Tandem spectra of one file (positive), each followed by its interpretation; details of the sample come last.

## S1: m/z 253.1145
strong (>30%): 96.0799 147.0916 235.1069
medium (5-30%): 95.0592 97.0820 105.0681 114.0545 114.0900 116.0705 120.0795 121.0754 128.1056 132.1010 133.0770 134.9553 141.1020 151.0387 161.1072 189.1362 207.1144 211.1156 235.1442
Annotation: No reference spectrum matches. Candidate ion formulas, none certain: C12H17N2O4+ 0.70. If right, neutral C12H16N2O4, [M+H]+. Assuming C12H17N2O4+: assigned ions: 235.1069 C12H15N2O3+, 161.1072 C10H13N2+, 151.0387 C8H7O3+, 147.0916 C9H11N2+, 141.1020 C7H13N2O+, 133.0770 C8H9N2+, 132.1010 C6H14NO2+, 128.1056 C7H14NO+, 121.0754 C7H9N2+, 120.0795 C8H10N+, 116.0705 C5H10NO2+, 114.0900 C6H12NO+, 114.0545 C5H8NO2+, 105.0681 C8H9+, 96.0799 C6H10N+, 95.0592 C5H7N2+. Elutes at 4.3 min.

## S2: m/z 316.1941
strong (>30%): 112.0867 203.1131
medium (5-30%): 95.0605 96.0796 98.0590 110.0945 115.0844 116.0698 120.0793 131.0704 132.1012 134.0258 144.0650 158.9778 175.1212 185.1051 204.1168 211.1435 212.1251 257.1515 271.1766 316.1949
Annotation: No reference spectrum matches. No formula scored well. By mass alone: 116.0698 C5H10NO2+, 115.0844 C5H11N2O+, 95.0605 C5H7N2+. Elutes at 1.9 min.

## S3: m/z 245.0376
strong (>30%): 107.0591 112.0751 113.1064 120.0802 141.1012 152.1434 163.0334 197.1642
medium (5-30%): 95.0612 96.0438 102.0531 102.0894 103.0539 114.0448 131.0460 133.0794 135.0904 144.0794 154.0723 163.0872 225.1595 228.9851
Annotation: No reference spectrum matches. No formula scored well. By mass alone: 102.0531 C4H8NO2+, 95.0612 C5H7N2+. Elutes at 3.7 min.

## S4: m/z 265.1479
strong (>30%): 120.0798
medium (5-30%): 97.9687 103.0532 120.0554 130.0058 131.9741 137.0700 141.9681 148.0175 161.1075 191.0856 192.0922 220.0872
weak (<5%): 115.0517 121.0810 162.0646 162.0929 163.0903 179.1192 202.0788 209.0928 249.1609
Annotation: Ion formula probably C12H22N2NaO3+. This ion alone may not settle the call. Confidence 0.70. Elutes at 4.0 min.
Fragment ions: 161.1075 C10H13N2+ | 137.0700 C7H9N2O+ | 120.0798 C8H10N+ | 103.0532 C8H7+

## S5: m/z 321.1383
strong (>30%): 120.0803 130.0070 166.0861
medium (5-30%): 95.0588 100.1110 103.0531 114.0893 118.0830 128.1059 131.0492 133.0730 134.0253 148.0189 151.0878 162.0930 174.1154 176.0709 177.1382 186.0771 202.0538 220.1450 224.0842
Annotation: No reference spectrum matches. Candidate ion formulas, none certain: C13H26N2O3PS+ 0.12. By mass alone: 100.1110 C6H14N+. Elutes at 4.6 min.

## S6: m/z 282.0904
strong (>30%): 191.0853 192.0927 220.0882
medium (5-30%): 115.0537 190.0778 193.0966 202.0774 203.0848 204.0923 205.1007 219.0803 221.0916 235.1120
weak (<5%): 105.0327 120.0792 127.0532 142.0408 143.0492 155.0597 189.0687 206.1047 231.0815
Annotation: Likely calcium adduct ion: CaC16H18O2+. Confidence 0.50. Elutes at 1.9 min.

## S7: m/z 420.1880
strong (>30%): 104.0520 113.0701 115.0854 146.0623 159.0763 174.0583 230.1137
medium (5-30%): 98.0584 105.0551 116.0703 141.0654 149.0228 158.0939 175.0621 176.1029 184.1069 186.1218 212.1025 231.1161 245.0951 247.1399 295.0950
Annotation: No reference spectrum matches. No formula scored well. By mass alone: 116.0703 C5H10NO2+, 115.0854 C5H11N2O+. Elutes at 2.0 min.

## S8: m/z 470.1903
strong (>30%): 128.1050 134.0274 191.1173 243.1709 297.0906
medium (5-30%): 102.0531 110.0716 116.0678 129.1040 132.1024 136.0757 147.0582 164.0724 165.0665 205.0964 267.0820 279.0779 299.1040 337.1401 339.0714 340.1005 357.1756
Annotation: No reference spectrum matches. No formula scored well. By mass alone: 102.0531 C4H8NO2+. Elutes at 4.1 min.

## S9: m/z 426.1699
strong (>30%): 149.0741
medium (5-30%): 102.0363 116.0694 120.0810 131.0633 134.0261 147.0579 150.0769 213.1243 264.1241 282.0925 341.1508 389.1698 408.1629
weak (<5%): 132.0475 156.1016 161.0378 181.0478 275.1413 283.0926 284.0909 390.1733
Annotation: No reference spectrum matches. No formula scored well. Precursor loses H2O to 408.1629. By mass alone: 116.0694 C5H10NO2+. Elutes at 3.7 min.

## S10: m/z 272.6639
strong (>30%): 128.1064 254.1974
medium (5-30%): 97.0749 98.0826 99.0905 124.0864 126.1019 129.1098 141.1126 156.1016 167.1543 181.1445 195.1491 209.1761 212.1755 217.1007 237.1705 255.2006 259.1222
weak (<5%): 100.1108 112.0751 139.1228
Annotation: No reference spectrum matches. No formula scored well. Elutes at 4.7 min.

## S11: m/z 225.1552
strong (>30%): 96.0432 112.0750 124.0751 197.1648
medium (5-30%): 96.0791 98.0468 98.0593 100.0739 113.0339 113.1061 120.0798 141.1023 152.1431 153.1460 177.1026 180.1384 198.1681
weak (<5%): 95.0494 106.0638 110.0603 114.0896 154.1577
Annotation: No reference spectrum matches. No formula scored well. By mass alone: 152.1431 C10H18N+, 113.1061 C6H13N2+. Elutes at 4.0 min.

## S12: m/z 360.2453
strong (>30%): 130.0856 147.1122 186.1487
medium (5-30%): 97.0637 129.1015 168.1384 187.1521 214.1438 360.2488
weak (<5%): 131.0885 148.1153 246.1814
Annotation: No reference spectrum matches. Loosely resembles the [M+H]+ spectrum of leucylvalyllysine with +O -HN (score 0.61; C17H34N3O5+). Candidate ion formulas, none certain: C17H34N3O5+ 0.46. Elutes at 4.1 min.

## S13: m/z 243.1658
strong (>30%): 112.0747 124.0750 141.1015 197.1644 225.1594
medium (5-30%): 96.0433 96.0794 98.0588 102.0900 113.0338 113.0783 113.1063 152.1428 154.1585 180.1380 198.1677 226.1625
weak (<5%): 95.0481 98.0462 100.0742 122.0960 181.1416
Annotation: Ion C12H23N2O3+, likely [M+H]+ of C12H22N2O3; structure open. Confidence 0.83. Elutes at 4.0 min.
Fragment ions: 225.1594 C12H21N2O2+ | 197.1644 C11H21N2O+ | 180.1380 C11H18NO+ | 154.1585 C10H20N+ | 152.1428 C10H18N+ | 141.1015 C7H13N2O+ | 124.0750 C7H10NO+ | 113.1063 C6H13N2+ | 113.0338 C4H5N2O2+ | 112.0747 C6H10NO+ | 102.0900 C5H12NO+ | 100.0742 C5H10NO+ | 98.0588 C5H8NO+ | 96.0794 C6H10N+ | 96.0433 C5H6NO+

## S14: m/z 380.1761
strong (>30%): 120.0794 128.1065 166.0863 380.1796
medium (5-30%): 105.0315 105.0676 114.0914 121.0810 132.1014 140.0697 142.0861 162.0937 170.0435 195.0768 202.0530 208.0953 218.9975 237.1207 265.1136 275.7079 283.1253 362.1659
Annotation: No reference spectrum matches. No formula scored well. Elutes at 4.5 min.

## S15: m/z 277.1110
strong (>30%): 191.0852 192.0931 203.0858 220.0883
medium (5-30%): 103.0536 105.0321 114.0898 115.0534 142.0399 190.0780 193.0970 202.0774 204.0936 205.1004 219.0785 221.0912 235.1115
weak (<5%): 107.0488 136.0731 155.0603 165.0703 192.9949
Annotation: Likely calcium adduct ion: CaC14H21O3+. Confidence 0.78. Elutes at 4.3 min.

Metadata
Organism: Photorhabdus or Xenorhabdus
Acquired on: impact
Preparation in this study: Bacterial cultures grown in two media, extracted with methanol, analysed by LC-MS/MS on a Bruker impact qTOF.
Method: Bruker impact qTOF LC-MS/MS
Material: bacterial culture extract
Extract: methanol
Study: PhotoXeno Thai screen
